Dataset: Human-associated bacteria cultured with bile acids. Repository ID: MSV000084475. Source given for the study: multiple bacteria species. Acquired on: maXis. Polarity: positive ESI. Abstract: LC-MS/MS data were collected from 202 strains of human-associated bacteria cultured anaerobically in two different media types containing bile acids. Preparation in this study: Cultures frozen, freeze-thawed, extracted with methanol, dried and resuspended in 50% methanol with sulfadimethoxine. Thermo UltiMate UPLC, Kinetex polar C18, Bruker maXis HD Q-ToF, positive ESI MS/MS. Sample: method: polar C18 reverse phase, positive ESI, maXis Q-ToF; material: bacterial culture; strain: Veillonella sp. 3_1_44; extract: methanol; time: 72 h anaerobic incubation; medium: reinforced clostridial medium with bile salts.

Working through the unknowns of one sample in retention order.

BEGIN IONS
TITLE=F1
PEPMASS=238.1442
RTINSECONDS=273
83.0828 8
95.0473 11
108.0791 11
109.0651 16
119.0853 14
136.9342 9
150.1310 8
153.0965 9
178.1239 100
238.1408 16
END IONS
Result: The ion is C13H20NO3+. This scan alone may not settle the call.

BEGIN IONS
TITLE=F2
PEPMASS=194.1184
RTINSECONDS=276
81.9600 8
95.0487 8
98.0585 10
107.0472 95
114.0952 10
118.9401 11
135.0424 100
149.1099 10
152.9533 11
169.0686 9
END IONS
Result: The ion is C11H16NO2+. This scan alone may not settle the call. Some main peaks are unassigned, so the spectrum may be mixed.

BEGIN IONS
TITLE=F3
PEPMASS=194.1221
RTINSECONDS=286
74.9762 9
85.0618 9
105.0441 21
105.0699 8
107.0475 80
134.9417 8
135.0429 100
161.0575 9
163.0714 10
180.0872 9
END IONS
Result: No annotation.

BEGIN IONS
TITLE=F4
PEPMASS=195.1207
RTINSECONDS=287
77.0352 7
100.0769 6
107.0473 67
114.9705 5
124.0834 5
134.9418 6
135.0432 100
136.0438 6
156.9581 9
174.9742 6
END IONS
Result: The ion is C11H16NO2+. What was isolated is the M+1 isotope of that ion. Estimated probability 0.90.

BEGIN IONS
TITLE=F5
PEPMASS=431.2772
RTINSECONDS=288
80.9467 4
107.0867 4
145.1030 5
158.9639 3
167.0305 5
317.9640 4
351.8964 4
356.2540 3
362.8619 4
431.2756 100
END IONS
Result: Tentative composition C24H40NaO5+. This scan alone may not settle the call.

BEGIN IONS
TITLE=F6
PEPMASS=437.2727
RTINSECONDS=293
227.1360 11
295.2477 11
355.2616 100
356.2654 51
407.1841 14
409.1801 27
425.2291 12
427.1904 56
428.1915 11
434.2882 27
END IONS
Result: Tentative composition C25H41O4S+. This scan alone may not settle the call. Some main peaks are unassigned, so the spectrum may be mixed.

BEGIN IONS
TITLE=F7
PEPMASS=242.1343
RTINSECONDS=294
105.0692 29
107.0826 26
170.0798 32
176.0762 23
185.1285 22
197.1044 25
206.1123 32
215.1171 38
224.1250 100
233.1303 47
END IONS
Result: Precursor loses 2 H2O to 206.1123.

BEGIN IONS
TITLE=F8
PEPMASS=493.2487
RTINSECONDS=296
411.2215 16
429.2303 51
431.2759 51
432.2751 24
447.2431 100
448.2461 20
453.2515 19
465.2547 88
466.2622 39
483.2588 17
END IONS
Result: Candidate ion formulas, none certain: C24H37N4O5S+ (score 0.20, explains 62%). Precursor loses CO to 465.2547, CH2O2 to 447.2431.

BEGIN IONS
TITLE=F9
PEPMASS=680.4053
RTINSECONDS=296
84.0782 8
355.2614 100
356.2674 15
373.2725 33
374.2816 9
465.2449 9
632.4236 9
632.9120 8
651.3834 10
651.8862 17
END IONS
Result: Tentative composition C36H58NO11+. This scan alone may not settle the call. Estimated probability 0.76.
Peak assignments: m/z 355.2614 C24H35O2+ | m/z 373.2725 C24H37O3+

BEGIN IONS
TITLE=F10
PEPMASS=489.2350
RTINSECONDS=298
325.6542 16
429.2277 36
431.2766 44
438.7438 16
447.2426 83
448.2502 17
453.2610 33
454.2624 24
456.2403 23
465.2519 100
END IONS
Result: Not annotated.

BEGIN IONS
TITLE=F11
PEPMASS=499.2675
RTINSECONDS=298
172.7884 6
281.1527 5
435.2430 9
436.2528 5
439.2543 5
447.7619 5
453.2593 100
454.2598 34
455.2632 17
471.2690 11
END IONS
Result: Tentative composition C27H40NaO7+. Estimated probability 0.77.
Peak assignments: m/z 453.2593 C26H38NaO5+ (CH2O2 lost) | m/z 471.2690 C26H40NaO6+ (CO lost)

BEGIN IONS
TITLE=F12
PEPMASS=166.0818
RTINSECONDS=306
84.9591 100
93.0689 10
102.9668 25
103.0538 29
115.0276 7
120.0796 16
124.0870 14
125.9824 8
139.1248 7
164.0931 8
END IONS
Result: Unassigned.

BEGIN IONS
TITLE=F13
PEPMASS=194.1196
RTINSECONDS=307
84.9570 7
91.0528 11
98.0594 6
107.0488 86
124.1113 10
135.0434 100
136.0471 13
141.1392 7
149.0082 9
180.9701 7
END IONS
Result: No confident match or formula.

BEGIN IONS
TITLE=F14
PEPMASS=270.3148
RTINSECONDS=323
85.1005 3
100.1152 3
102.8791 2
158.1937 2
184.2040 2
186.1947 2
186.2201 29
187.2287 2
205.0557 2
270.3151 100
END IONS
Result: The ion is C18H40N+. This scan alone may not settle the call.

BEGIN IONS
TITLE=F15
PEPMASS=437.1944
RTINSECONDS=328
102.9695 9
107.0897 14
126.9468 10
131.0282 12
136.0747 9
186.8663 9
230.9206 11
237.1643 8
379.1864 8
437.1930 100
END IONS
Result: Tentative composition C24H30NaO6+. This scan alone may not settle the call.

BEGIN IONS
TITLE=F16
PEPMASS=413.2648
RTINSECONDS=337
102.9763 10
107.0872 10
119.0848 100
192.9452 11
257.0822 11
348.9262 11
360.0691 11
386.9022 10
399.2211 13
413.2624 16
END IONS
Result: [M+Na]+ of C24H38O4; a weak lead is 7alpha-hydroxy-3-oxo-5beta-cholan-24-oate, CC(CCC(=O)O)C1CCC2C3C(O)CC4CC(=O)CCC4(C)C3CCC12C or something close to it. This scan alone may not settle the call. Estimated probability 0.53.
Structure candidates for C24H38O4 [M+Na]+, most likely first: 19% 7alpha-hydroxy-3-oxo-5beta-cholan-24-oate, CC(CCC(=O)O)C1CCC2C3C(O)CC4CC(=O)CCC4(C)C3CCC12C | 12% CC(CCC(=O)O)C1CCC2C3CC(=O)C4CC(O)CCC4(C)C3CCC12C | 10% Apocholic acid, CC(CCC(=O)O)C1CCC2=C3CCC4CC(O)CCC4(C)C3CC(O)C21C | 5% 3beta-Hydroxy-11-oxo-5beta-cholan-24-oic Acid, CC(CCC(=O)O)C1CCC2C3CCC4CC(O)CCC4(C)C3C(=O)CC12C | 54% other
Peak assignments: m/z 119.0848 C9H11+ | m/z 413.2624 precursor

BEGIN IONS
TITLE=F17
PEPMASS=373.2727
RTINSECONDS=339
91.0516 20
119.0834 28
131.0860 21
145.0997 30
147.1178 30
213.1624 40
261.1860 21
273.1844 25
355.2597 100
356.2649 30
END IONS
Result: The ion is C24H37O3+.

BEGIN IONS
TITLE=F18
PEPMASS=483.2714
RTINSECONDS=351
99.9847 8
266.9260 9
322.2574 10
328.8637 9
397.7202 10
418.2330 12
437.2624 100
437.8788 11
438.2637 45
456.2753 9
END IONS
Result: Candidate ion formulas, none certain: C24H39N2O8+ (score 0.21, explains 42%).

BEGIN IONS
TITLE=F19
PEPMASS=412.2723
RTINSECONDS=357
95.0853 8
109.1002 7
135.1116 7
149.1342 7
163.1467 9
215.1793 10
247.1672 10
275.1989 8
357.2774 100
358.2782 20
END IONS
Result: Tentative composition C22H38NO6+. This scan alone may not settle the call. Some main peaks are unassigned, so the spectrum may be mixed.

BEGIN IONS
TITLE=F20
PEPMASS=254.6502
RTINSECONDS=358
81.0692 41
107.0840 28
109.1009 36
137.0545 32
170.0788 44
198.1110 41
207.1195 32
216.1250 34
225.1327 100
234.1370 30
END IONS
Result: Not annotated.

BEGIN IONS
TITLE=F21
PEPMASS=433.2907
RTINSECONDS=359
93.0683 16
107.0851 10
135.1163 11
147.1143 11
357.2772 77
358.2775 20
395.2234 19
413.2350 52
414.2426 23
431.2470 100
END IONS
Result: Tentative composition C24H42NaO5+. Another ion of the same compound would help confirm this. Some main peaks are unassigned, so the spectrum may be mixed.

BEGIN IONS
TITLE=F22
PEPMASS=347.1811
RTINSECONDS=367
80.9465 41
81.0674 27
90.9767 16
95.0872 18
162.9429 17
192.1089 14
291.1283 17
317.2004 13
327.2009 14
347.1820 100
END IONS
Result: Unassigned.

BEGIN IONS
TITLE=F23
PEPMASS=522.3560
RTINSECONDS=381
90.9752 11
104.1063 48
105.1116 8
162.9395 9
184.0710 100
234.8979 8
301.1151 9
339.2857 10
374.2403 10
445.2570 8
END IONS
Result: The ion is C26H53NO7P+.

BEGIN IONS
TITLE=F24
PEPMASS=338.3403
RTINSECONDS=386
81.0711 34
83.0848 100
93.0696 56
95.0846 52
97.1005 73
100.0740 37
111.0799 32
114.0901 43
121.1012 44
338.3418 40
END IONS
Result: C22H44NO+; most likely C22H43NO as [M+H]+. No structure assigned. Class: Fatty Acyls. Estimated probability 0.95.
Peak assignments: m/z 83.0848 C6H11+ | m/z 93.0696 C7H9+ | m/z 95.0846 C7H11+ | m/z 97.1005 C7H13+ | m/z 111.0799 C7H11O+ | m/z 121.1012 C9H13+ | m/z 338.3418 precursor

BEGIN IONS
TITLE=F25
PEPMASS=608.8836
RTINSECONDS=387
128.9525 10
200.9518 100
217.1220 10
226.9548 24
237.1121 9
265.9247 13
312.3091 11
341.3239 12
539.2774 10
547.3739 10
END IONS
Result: Reads as inorganic or metal-containing ion. This scan alone may not settle the call. Estimated probability 0.78.

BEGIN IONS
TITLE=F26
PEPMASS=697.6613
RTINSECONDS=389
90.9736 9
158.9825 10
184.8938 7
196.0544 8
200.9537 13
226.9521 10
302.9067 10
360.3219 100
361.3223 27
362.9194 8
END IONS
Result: The ion is C44H86N2NaO2+. This scan alone may not settle the call. Estimated probability 0.90.
Peak assignments: m/z 360.3219 C22H43NNaO+

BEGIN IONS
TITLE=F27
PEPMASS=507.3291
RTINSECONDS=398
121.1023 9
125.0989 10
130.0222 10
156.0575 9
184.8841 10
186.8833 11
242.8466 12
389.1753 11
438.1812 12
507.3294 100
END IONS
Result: Tentative composition C29H47O7+. This scan alone may not settle the call.

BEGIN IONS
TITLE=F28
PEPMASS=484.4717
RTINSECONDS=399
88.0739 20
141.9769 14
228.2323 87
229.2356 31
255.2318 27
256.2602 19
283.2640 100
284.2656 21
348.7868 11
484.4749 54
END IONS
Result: Tentative composition C30H62NO3+. Estimated probability 0.78.
Peak assignments: m/z 228.2323 C14H30NO+ | m/z 255.2318 C16H31O2+ | m/z 283.2640 C18H35O2+ | m/z 484.4749 precursor

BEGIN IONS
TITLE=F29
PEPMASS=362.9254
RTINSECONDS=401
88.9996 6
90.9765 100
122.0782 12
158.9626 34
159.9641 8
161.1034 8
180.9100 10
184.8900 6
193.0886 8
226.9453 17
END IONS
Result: Reads as inorganic or metal-containing ion. Estimated probability 0.80.

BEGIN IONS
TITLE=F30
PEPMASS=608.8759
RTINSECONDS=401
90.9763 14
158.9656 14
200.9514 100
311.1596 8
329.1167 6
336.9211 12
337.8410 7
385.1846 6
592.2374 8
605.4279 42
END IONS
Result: Reads as inorganic or metal-containing ion. This scan alone may not settle the call. Estimated probability 0.65.

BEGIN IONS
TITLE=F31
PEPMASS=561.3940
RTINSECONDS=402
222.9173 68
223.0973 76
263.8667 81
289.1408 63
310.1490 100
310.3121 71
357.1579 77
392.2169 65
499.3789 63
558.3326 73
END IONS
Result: Tentative composition C28H58NaO9+. This scan alone may not settle the call.

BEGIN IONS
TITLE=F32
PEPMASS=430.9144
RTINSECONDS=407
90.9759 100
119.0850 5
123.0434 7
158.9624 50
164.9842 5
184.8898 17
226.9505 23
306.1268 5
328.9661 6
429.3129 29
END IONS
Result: Reads as salt cluster ion (C6H6O12Na7+). Estimated probability 0.84.

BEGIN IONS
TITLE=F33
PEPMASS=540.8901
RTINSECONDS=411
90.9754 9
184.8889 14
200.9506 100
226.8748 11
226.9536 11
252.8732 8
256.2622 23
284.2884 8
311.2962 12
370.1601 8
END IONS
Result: Reads as inorganic or metal-containing ion. This scan alone may not settle the call. Estimated probability 0.69.

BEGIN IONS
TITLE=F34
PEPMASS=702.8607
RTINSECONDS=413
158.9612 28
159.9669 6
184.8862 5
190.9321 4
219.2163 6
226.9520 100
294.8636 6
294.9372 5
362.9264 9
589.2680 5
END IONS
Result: Reads as salt cluster ion (C7H14O21P2Na9+). This scan alone may not settle the call. Estimated probability 0.78.
